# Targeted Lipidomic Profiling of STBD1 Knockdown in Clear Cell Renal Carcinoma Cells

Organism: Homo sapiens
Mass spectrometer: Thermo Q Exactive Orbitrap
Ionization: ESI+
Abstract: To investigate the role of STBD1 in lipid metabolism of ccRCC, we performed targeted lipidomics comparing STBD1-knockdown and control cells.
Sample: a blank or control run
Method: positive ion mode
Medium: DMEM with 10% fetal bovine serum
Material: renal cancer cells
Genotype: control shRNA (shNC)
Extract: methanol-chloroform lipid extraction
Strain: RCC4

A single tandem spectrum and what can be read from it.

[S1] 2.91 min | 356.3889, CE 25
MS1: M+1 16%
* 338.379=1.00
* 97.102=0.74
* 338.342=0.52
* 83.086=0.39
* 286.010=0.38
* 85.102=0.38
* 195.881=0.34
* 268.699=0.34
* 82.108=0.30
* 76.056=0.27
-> Ion formula C23H50NO+; adduct and structure open.
